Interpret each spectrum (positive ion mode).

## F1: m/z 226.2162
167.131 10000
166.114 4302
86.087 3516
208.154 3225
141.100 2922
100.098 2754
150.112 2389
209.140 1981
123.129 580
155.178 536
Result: Tentative composition C14H28NO+. This scan alone may not settle the call. Much of the strong signal is not assigned to this ion. Observed at 4371 s.

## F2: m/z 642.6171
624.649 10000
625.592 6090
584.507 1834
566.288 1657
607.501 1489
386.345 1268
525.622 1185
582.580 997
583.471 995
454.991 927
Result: Tentative composition C43H80NO2+. This scan alone may not settle the call. Observed at 4380 s.

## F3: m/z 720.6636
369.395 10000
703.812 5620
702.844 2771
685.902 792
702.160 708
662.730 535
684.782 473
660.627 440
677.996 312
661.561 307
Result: Tentative composition C49H86NO2+. This scan alone may not settle the call. Observed at 4387 s.

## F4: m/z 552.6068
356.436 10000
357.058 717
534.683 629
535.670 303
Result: Composition C37H78NO+; not identified further. This scan alone may not settle the call. Observed at 4366 s.

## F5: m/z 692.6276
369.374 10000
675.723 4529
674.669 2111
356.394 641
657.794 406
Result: Tentative composition C47H82NO2+. This scan alone may not settle the call. Observed at 4329 s.
Annotated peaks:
  369.374 C24H49O2+
Candidates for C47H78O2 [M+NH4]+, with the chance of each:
  0.08 CCCCCC=CCC=CCC=CCCCCC(=O)OC1CCC2(C)C(=CCC3C2CCC2(C)C(C(C)CCC(CC)C(C)C)CCC32)C1
  0.06 CCCCCC=CCC=CCC=CCC=CCCCC(=O)OC1CCC2(C)C(CCC3C2CCC2(C)C(C(C)CCCC(C)C)CCC32)C1
  0.05 CCC=CCC=CCC=CCCCCCCCCC(=O)OC1CCC2(C)C(=CCC3C2CCC2(C)C(C(C)CCC(C)C(C)C)CCC32)C1
  0.81 none of these

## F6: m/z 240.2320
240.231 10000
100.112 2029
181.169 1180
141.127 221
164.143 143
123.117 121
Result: Tentative composition C15H30NO+. Observed at 4346 s.
Annotated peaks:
  240.231 precursor
  141.127 C9H17O+ (C6H13N lost)
  123.117 C9H15+
  100.112 C6H14N+

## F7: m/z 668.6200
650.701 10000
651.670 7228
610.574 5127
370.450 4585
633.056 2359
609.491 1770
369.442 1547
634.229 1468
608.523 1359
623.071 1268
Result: Tentative composition C41H82NO5+. This scan alone may not settle the call. Observed at 4330 s.

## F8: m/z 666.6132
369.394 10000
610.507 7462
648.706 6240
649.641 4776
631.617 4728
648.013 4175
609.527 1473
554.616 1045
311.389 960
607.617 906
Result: Tentative composition C45H80NO2+. This scan alone may not settle the call. Observed at 4323 s.

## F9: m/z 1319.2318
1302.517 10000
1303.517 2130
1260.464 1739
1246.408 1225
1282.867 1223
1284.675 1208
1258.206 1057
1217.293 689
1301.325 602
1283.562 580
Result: Tentative composition C90H160NO4+. This ion alone may not settle the call. Much of the strong signal is not assigned to this ion. Observed at 4369 s.

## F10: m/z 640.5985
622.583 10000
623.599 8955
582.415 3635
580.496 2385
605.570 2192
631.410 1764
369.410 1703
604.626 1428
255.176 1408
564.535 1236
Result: Tentative composition C43H78NO2+. This scan alone may not settle the call. Observed at 4322 s.

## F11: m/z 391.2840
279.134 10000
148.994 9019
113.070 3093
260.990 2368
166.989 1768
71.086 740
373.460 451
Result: Tentative composition C22H40NaO4+. This scan alone may not settle the call. Much of the strong signal is not assigned to this ion. Observed at 4363 s.

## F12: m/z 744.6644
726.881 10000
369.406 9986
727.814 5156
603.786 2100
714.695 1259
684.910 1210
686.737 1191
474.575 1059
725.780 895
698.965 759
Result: Tentative composition C51H86NO2+. Observed at 4357 s.

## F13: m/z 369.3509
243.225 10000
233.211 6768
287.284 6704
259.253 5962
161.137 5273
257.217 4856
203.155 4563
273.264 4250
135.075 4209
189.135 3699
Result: Composition C27H45+; not identified further. This scan alone may not settle the call. Much of the strong signal is not assigned to this ion. Observed at 4383 s.

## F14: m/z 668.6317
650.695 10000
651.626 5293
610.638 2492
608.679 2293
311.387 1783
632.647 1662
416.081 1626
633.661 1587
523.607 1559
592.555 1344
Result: Tentative composition C45H82NO2+. This scan alone may not settle the call. Observed at 4392 s.

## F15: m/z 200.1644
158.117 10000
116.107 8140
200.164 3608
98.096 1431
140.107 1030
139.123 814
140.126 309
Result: Likely formula C11H21NO2 ([M+H]+, ion C11H22NO2+). Observed at 4336 s.
Annotated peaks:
  200.164 precursor
  158.117 C8H16NO2+ (C3H6 lost)
  140.107 C8H14NO+ (C3H8O lost)
  116.107 C6H14NO+ (C5H8O lost)
  98.096 C6H12N+

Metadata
Organism or sample type: Homo sapiens
Acquired on: LTQ Orbitrap Velos
Run details: time: 36 h; treatment: icMERS-CoV infection; material: primary lung fibroblasts; method: lipidomics LC-MS/MS, HSST3 column, positive mode
Project: Primary human fibroblasts Lipidome response to an icMERS coronavirus (GNPS)
